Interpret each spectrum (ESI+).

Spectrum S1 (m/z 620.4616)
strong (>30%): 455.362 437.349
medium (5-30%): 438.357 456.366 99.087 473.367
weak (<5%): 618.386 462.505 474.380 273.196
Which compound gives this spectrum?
Ranked ion formulas (unconfirmed): C33H67NO7P+ (score 0.13, explains 73%). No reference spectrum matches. RT = 1155 s

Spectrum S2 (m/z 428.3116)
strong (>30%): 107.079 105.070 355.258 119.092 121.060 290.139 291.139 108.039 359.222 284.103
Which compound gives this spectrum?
Fragments with one fitting formula: 107.079 C3H11N2O2+. Formula: undetermined. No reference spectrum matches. RT = 1172 s

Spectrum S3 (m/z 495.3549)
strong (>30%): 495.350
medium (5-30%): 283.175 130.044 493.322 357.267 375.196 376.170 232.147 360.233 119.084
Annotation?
Formula: undetermined. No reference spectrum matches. RT = 1187 s

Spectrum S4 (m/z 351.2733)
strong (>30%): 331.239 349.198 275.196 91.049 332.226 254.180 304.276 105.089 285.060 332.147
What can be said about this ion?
Formula: undetermined. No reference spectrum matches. RT = 1189 s

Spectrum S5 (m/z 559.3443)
strong (>30%): 464.282 [C26H42NO4S+ (C2H9NO3 lost)] 465.283
medium (5-30%): 524.301 [C28H46NO6S+ (H2O + NH3 lost)] 542.310 [C28H48NO7S+ (NH3 lost)] 466.277 126.022 [C2H8NO3S+]
Which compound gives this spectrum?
Tentatively CC(=O)OC1CCC2(C)C(C1)CC(O)C1C2CCC2(C)C(C(C)CCC(=O)NCCS(=O)(=O)O)CCC12 or a related isomer (C28H47NO7S, [M+NH4]+). Class: Steroids and steroid derivatives. RT = 1212 s.
Chance of each structure for C28H47NO7S [M+NH4]+: CC(=O)OC1CCC2(C)C(C1)CC(O)C1C2CCC2(C)C(C(C)CCC(=O)NCCS(=O)(=O)O)CCC12, p=0.39 | CC(=O)OC1CCC2(C)C(CCC3C2CC(O)C2(C)C(C(C)CCC(=O)NCCS(=O)(=O)O)CCC32)C1 (in silico), p=0.05 | not listed, p=0.56

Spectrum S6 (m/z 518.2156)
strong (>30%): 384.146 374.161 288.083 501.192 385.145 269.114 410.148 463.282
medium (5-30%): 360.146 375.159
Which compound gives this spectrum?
Ranked ion formulas (unconfirmed): C30H32NO7+ (score 0.32, explains 82%); C25H32N3O9+ (score 0.21, explains 82%); C22H36N3O9S+ (score 0.17, explains 85%). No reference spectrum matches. RT = 1213 s

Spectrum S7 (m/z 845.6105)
strong (>30%): 369.279 [C25H37O2+] 370.279 387.287 [C25H39O3+] 388.295 424.299
medium (5-30%): 337.246 440.337 407.285 406.298 455.325 [C33H43O+]
What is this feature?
Tentative composition C50H85O10+. RT = 1226 s

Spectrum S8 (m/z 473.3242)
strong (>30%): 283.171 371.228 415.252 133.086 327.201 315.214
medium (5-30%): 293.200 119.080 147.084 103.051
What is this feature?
Tentative composition C27H46NaO5+. This ion alone may not settle the call. Some main peaks are unassigned, so the spectrum may be mixed. RT = 1253 s

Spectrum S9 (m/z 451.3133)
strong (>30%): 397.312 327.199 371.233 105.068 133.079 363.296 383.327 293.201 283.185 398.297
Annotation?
Formula: undetermined. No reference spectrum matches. RT = 1259 s

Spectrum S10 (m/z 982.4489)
strong (>30%): 982.446 [C44H72NO23+ precursor] 539.210 453.172 367.138 [C18H23O8+] 625.254 [C23H45O19+] 711.272 [C30H47O19+] 155.076
medium (5-30%): 535.234 966.456 471.175
Identity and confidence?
Tentative composition C44H72NO23+. This ion alone may not settle the call. RT = 1262 s

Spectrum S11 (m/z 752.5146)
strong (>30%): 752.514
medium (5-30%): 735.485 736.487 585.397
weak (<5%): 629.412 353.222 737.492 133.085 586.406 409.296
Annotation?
Precursor loses NH3 to 735.485. Ranked ion formulas (unconfirmed): C42H75NO8P+ (score 0.12, explains 100%); C44H70N3O7+ (score 0.09, explains 100%). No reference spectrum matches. RT = 1264 s

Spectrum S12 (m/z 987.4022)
strong (>30%): 987.403 [C44H68NaO23+ precursor] 367.135 454.188 281.102 [C14H17O6+]
medium (5-30%): 453.176 625.241 385.146 626.252 539.220 643.247
What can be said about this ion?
Likely formula C44H68O23 ([M+Na]+, ion C44H68NaO23+). A better scan would help confirm this. RT = 1264 s.
Chance of each structure for C44H68O23 [M+Na]+: CC(O)CC(=O)OC(C)CC(=O)OC(C)CC(=O)OC(C)CC(=O)OC(C)CC(=O)OC(C)CC(=O)OC(C)CC(=O)OC(C)CC(=O)OC(C)CC(=O)OC(C)CC(=O)OC(C)CC(=O)O (in silico), p=0.16 | not listed, p=0.84

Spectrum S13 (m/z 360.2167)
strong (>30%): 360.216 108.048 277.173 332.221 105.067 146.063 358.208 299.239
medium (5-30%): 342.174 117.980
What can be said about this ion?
Precursor loses CO to 332.221. Formula: undetermined. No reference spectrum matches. RT = 1266 s

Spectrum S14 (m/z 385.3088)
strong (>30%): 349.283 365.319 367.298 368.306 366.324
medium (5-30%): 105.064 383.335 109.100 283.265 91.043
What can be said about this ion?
Precursor loses H2O to 367.298, 2 H2O to 349.283. Formula: undetermined. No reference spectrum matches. RT = 1274 s

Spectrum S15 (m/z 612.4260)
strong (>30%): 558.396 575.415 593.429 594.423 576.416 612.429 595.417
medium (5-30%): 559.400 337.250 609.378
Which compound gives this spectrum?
Precursor loses 3 H2O to 558.396. Formula: undetermined. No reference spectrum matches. RT = 1281 s

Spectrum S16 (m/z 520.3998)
strong (>30%): 484.374 [C31H50NO3+ (2 H2O lost)] 288.082 485.384
medium (5-30%): 270.070 344.068 105.069 [C8H9+] 502.374 481.332 486.392 289.088
What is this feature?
Tentative composition C31H54NO5+. RT = 1293 s

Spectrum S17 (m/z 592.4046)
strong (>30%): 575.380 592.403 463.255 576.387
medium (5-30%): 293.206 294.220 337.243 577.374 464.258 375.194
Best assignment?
Formula: undetermined. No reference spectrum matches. RT = 1294 s

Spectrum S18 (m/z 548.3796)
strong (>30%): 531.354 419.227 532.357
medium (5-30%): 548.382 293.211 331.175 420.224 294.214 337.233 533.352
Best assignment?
Precursor loses NH3 to 531.354. Formula: undetermined. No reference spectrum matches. RT = 1299 s

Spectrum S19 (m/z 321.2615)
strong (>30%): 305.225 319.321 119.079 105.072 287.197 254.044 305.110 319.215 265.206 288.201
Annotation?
Formula: undetermined. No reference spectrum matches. RT = 1305 s

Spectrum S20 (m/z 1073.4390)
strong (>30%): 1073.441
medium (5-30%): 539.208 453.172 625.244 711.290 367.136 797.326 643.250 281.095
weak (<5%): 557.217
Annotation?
Likely formula C48H74O25 ([M+Na]+, ion C48H74NaO25+). RT = 1309 s.
Chance of each structure for C48H74O25 [M+Na]+: CC(O)CC(=O)OC(C)CC(=O)OC(C)CC(=O)OC(C)CC(=O)OC(C)CC(=O)OC(C)CC(=O)OC(C)CC(=O)OC(C)CC(=O)OC(C)CC(=O)OC(C)CC(=O)OC(C)CC(=O)OC(C)CC(=O)O (in silico), p=0.15 | not listed, p=0.85

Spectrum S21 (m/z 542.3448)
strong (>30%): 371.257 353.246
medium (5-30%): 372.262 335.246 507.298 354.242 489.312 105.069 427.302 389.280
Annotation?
Ranked ion formulas (unconfirmed): C32H48NO6+ (score 0.14, explains 85%). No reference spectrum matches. RT = 1316 s

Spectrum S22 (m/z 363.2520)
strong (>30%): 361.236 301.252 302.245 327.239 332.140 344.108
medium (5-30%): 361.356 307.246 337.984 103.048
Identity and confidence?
Fragments with one fitting formula: 103.048 C3H7N2O2+. Ranked ion formulas (unconfirmed): C22H35O4+ (score 0.16, explains 36%). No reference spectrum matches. RT = 1342 s

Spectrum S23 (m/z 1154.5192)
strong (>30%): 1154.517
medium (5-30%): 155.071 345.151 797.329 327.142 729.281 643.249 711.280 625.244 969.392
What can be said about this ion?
Formula: undetermined. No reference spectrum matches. RT = 1351 s

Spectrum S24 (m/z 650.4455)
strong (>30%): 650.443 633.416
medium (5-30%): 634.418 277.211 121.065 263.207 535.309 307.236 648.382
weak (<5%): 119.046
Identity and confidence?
Precursor loses NH3 to 633.416. Ranked ion formulas (unconfirmed): C39H60N3O5+ (score 0.11, explains 84%). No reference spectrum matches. RT = 1353 s

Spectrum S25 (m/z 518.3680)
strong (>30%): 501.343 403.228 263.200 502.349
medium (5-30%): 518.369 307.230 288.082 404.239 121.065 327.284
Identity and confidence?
Precursor loses NH3 to 501.343. Ranked ion formulas (unconfirmed): C27H52NO8+ (score 0.60, explains 74%). If right, neutral C27H48O8, [M+NH4]+. Under C27H52NO8+: fragment formulas: 501.343 C27H49O8+, 403.228 C20H35O8+, 327.284 C20H39O3+, 263.200 C17H27O2+, 121.065 C8H9O+. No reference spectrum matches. RT = 1369 s

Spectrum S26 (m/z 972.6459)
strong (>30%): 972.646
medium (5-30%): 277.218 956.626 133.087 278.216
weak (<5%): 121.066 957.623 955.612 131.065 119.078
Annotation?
Precursor loses NH3 to 955.612. Formula: undetermined. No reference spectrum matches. RT = 1383 s

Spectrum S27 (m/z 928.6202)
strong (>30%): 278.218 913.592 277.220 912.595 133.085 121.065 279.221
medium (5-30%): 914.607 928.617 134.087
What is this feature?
Formula: undetermined. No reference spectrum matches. RT = 1386 s

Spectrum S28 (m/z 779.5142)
strong (>30%): 779.512 [C40H75O14+ precursor]
medium (5-30%): 277.217 [C18H29O2+] 321.242 [C20H33O3+] 133.084 [C6H13O3+] 309.188 [C14H29O7+] 667.383 [C32H59O14+] 397.243 [C18H37O9+] 353.217 [C16H33O8+] 322.250 121.061
What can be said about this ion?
Tentative composition C40H75O14+. RT = 1401 s.
Chance of each structure for C40H74O14 [M+H]+: CCCCCCCCc1ccc(OCCOCCOCCOCCOCCOCCOCCOCCOCCOCCOCCOCCOCCO)cc1, p=0.15 | Triton X-100.13, CC(C)(C)CC(C)(C)c1ccc(OCCOCCOCCOCCOCCOCCOCCOCCOCCOCCOCCOCCOCCO)cc1, p=0.07 | not listed, p=0.78

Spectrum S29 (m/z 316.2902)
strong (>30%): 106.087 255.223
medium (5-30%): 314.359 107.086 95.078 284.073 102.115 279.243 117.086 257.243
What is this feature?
Fragments with one fitting formula: 107.086 C8H11+, 106.087 C4H12NO2+. Formula: undetermined. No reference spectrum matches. RT = 1405 s

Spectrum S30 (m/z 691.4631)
strong (>30%): 691.463 [C36H67O12+ precursor] 277.215 [C18H29O2+] 321.241 [C20H33O3+]
medium (5-30%): 579.338 [C28H51O12+] 133.084 [C6H13O3+] 303.233 [C20H31O2+] 121.066 [C8H9O+] 278.224 580.344 322.249
Identity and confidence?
Tentative composition C36H67O12+. RT = 1409 s.
Chance of each structure for C36H66O12 [M+H]+: Octoxynol-11, CC(C)(C)CC(C)(C)c1ccc(OCCOCCOCCOCCOCCOCCOCCOCCOCCOCCOCCO)cc1, p=0.20 | CCCCCCCCc1ccc(OCCOCCOCCOCCOCCOCCOCCOCCOCCOCCOCCO)cc1, p=0.14 | not listed, p=0.66

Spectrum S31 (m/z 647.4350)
strong (>30%): 277.217 [C18H29O2+] 647.435 [C34H63O11+ precursor] 321.243 [C20H33O3+] 535.316
medium (5-30%): 133.084 [C6H13O3+] 278.220 536.309 121.062 [C8H9O+] 303.227 [C20H31O2+] 309.194
Annotation?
Tentative composition C34H63O11+. RT = 1414 s.
Chance of each structure for C34H62O11 [M+H]+: Oxtoxynol-10, CC(C)(C)CC(C)(C)c1ccc(OCCOCCOCCOCCOCCOCCOCCOCCOCCOCCO)cc1, p=0.14 | CC(C)(C)c1ccc(OCCOCCOCCOCCOCCOCCOCCOCCOCCOCCO)c(C(C)(C)C)c1, p=0.06 | CCCCCCCCc1ccc(OCCOCCOCCOCCOCCOCCOCCOCCOCCOCCO)cc1, p=0.05 | CCCCCCCCc1ccc(C(O)COCCOCCOCCOCCOCCOCCOCCOCCOCCO)cc1, p=0.04 | CCCCCCCCc1ccccc1OCCOCCOCCOCCOCCOCCOCCOCCOCCOCCO, p=0.04 | not listed, p=0.67

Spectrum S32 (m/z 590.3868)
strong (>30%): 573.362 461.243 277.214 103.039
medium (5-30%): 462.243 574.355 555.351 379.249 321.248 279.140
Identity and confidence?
Precursor loses NH3 to 573.362, H2O + NH3 to 555.351. Formula: undetermined. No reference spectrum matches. RT = 1427 s

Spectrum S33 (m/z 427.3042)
strong (>30%): 315.179 [C16H27O6+] 277.216 [C18H29O2+]
medium (5-30%): 121.062 316.188 91.051 133.087 278.225 427.306 [C24H43O6+ precursor] 118.077 103.053 [C8H7+]
Identity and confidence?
[M+H]+ of C24H42O6; best candidate, uncertain: CC(C)(C)CC(C)(C)c1ccc(OCCOCCOCCOCCOCCO)cc1. Class: Benzene and substituted derivatives. RT = 1439 s.
Chance of each structure for C24H42O6 [M+H]+: CC(C)(C)CC(C)(C)c1ccc(OCCOCCOCCOCCOCCO)cc1, p=0.66 | not listed, p=0.34

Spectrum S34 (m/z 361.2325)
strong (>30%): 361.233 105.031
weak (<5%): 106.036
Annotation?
Ranked ion formulas (unconfirmed): C17H33N2O6+ (score 0.15, explains 69%). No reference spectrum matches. RT = 1451 s

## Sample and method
Organism: Bacillus velezensis
Acquired on: micrOTOF-Q II
Method: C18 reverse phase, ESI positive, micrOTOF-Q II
Medium: A1 liquid medium
Extract: ethyl acetate
Material: bacterial culture extract
Insecticidal activity class: C
Project: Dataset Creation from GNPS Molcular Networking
Tags: Marine, Bacteria
